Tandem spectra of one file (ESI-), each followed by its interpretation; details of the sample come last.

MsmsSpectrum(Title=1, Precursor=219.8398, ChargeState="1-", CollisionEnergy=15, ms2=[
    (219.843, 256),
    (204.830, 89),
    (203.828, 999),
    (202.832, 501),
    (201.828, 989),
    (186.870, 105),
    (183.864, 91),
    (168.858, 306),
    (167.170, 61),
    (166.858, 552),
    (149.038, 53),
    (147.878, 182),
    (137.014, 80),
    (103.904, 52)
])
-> Reads as inorganic or metal-containing ion. Retention 522 s.

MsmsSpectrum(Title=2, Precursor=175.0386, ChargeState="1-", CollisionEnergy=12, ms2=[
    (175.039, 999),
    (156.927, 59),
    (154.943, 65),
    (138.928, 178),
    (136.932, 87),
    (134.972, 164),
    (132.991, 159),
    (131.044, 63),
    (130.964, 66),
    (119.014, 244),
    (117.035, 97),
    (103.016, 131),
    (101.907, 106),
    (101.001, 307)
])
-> Ion formula probably C10H7O3-. Retention 523 s.

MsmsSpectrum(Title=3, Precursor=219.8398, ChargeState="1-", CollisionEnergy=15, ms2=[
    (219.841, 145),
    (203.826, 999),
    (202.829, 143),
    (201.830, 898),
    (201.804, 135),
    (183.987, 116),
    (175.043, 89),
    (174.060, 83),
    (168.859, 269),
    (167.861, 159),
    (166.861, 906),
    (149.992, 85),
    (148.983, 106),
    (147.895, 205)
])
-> Reads as inorganic or metal-containing ion. Retention 534 s.

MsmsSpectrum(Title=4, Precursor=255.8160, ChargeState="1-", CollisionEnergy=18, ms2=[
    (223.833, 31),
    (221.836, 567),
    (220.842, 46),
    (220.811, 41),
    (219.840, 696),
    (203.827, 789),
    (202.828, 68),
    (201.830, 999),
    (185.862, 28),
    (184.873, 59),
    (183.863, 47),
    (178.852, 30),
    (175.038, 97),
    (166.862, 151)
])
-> Reads as inorganic or metal-containing ion. Retention 535 s.

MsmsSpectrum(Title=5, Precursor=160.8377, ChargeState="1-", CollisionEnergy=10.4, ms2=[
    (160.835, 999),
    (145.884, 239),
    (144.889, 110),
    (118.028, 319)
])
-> Reads as inorganic or metal-containing ion. Retention 544 s.

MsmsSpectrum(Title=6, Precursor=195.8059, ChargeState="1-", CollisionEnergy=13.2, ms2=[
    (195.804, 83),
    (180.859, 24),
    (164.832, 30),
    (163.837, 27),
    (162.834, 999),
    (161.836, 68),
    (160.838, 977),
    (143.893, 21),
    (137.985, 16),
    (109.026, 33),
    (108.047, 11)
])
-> Reads as inorganic or metal-containing ion. Retention 545 s.

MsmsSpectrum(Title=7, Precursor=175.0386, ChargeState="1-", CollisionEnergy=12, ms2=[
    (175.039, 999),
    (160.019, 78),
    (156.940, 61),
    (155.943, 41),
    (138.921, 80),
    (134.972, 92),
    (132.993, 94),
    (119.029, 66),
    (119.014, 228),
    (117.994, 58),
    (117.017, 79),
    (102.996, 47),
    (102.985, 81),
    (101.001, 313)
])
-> Ion formula probably C10H7O3-. Retention 545 s.

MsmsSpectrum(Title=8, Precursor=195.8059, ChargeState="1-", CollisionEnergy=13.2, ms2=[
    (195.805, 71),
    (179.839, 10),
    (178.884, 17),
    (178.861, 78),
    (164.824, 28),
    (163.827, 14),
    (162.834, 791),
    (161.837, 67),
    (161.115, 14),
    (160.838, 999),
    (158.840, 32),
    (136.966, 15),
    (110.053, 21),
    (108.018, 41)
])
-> Reads as inorganic or metal-containing ion. Retention 554 s.

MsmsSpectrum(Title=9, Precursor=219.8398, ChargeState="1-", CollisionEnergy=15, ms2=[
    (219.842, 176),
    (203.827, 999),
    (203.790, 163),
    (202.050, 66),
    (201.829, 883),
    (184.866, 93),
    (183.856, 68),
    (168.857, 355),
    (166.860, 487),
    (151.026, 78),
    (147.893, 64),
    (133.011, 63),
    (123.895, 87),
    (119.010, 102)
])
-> Reads as inorganic or metal-containing ion. Retention 555 s.

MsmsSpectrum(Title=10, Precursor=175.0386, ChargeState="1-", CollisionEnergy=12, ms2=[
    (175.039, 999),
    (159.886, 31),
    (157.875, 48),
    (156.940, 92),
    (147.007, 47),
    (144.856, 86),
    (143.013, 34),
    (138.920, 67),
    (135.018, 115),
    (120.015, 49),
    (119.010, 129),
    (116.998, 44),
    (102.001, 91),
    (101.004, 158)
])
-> Ion formula probably C10H7O3-. This scan alone may not settle the call. Retention 555 s.

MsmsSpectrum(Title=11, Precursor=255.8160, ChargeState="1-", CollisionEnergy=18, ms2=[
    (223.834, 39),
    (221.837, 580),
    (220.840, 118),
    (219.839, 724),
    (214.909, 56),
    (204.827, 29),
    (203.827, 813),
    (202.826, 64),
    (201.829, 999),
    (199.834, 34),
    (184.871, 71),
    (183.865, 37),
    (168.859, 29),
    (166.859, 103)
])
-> Reads as inorganic or metal-containing ion. Retention 556 s.

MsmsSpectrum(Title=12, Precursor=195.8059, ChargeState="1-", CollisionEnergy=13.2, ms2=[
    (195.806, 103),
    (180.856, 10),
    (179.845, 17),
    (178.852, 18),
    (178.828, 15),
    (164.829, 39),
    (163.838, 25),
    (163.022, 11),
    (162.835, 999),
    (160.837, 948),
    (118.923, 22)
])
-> Reads as inorganic or metal-containing ion. Retention 567 s.

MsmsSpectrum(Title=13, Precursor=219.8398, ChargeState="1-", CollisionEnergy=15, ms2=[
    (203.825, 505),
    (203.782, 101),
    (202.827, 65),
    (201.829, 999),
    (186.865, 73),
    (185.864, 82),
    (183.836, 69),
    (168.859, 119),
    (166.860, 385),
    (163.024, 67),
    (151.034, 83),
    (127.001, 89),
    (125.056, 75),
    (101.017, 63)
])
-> Reads as inorganic or metal-containing ion. Retention 568 s.

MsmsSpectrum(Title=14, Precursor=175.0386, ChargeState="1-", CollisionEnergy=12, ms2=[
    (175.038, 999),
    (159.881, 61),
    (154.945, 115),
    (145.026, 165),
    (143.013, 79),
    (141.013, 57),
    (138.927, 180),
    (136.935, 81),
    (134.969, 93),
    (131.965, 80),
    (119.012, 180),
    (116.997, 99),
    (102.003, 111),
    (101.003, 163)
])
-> Ion formula probably C10H7O3-. Retention 569 s.

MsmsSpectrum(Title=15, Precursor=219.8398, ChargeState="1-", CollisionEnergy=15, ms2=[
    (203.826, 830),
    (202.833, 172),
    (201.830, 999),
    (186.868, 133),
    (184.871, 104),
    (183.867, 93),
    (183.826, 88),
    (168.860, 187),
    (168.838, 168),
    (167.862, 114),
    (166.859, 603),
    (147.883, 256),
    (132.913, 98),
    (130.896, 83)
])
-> Reads as inorganic or metal-containing ion. Retention 579 s.

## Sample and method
Sample origin: Homo sapiens
Mass spectrometer: Agilent 6550 QTOF
Material: follicular fluid
Method: HILIC negative mode
This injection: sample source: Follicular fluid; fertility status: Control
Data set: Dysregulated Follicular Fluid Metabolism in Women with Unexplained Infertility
